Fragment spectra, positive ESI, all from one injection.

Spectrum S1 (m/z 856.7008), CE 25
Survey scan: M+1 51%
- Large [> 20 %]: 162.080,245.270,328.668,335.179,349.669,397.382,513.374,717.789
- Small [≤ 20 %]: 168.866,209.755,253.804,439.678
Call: Tentatively CCCCCC=CCC=CCCCCCCCC(=O)OCC1OC(OC2CCC3(C)C(=CCC4C3CCC3(C)C(C(C)CCC(CC)C(C)C)CCC43)C2)C(O)C(O)C1O or a related isomer (C53H90O7, [M+NH4]+). Some main peaks are unassigned, so the spectrum may be mixed. Observed at 1392 s.

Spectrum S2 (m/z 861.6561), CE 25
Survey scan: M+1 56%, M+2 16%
- Large [> 20 %]: 861.654 [C53H90NaO7+ precursor]
- Small [≤ 20 %]: 321.147 [C21H21O3+],398.385,465.279 [C24H42NaO7+],859.643
Call: Tentatively CCCCCC=CCC=CCCCCCCCC(=O)OCC1OC(OC2CCC3(C)C(=CCC4C3CCC3(C)C(C(C)CCC(CC)C(C)C)CCC43)C2)C(O)C(O)C1O or a related isomer (C53H90O7, [M+Na]+). Another ion of the same compound would help confirm this. Confidence 0.56. Observed at 1371 s.

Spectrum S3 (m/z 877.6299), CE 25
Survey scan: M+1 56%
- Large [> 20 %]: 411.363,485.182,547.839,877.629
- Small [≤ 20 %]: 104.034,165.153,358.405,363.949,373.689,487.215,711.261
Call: Composition C53H90KO7+; not identified further. Another ion of the same compound would help confirm this. Some main peaks are unassigned, so the spectrum may be mixed. Observed at 1388 s.

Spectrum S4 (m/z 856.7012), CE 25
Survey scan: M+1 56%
- Large [> 20 %]: 397.381 [C29H49+]
- Small [≤ 20 %]: 161.132 [C12H17+],243.209 [C18H27+]
Call: C53H94NO7+; most likely C53H90O7 as [M+NH4]+. No structure assigned. Confidence 0.96. Observed at 1380 s.
Ranked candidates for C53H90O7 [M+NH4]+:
- 0.29 CCCCCC=CCC=CCCCCCCCC(=O)OCC1OC(OC2CCC3(C)C(=CCC4C3CCC3(C)C(C(C)CCC(CC)C(C)C)CCC43)C2)C(O)C(O)C1O
- 0.07 CCCCCC=CCC=CCCCCCCCC(=O)OC1C(O)C(CO)OC(OC2CCC3(C)C(=CCC4C3CCC3(C)C(C(C)CCC(CC)C(C)C)CCC43)C2)C1O
- 0.64 other

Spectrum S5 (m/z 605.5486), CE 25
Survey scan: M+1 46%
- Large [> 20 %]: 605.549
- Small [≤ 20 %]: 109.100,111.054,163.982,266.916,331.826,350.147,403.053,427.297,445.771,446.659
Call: Ion formula probably C39H73O4+. This scan alone may not settle the call. Observed at 1364 s.

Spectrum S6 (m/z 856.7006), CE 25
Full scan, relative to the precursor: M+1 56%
- Large [> 20 %]: 397.381 [C29H49+]
- Small [≤ 20 %]: 147.116 [C11H15+],149.132 [C11H17+],161.132 [C12H17+],243.209 [C18H27+]
Call: C53H94NO7+; most likely C53H90O7 as [M+NH4]+. No structure assigned. Confidence 0.97. Observed at 1372 s.
Ranked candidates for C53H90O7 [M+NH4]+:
- 0.29 CCCCCC=CCC=CCCCCCCCC(=O)OCC1OC(OC2CCC3(C)C(=CCC4C3CCC3(C)C(C(C)CCC(CC)C(C)C)CCC43)C2)C(O)C(O)C1O
- 0.07 CCCCCC=CCC=CCCCCCCCC(=O)OC1C(O)C(CO)OC(OC2CCC3(C)C(=CCC4C3CCC3(C)C(C(C)CCC(CC)C(C)C)CCC43)C2)C1O
- 0.64 other

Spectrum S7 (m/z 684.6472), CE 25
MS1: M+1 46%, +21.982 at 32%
- Large [> 20 %]: 282.278 [C18H36NO+],666.637 [C42H84NO4+ (H2O lost)],684.648 [C42H86NO5+ precursor]
- Small [≤ 20 %]: 149.825,264.267 [C18H34N+],284.029,300.290,444.156,507.818,548.552,630.628,648.625 [C42H82NO3+ (2 H2O lost)]
Call: A weak lead: Cer 42:0;O4, C42H85NO5, [M+H]+. Confidence 0.55. Observed at 1367 s.

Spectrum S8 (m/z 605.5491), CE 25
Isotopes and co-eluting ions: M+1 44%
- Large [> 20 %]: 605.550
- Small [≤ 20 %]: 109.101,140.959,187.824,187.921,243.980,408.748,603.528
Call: Ion formula probably C39H73O4+. This scan alone may not settle the call. Observed at 1356 s.

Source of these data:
Species: Hevea brasiliensis
Instrument: Thermo LTQ XL
Study design: Latex lipidomes of six Hevea species and varieties were compared to find lipid differences that may underlie latex properties. H. brasiliensis was compared with related Hevea species, using three biological replicates per sample.
Run details: method: positive mode, reversed phase C18; material: latex; strain: RRIM 600; species: H. brasiliensis RRIM 600; sample source: Latex
Project: Comprehensive lipidomic analysis of six Hevea species and varieties related to latex biosynthesis
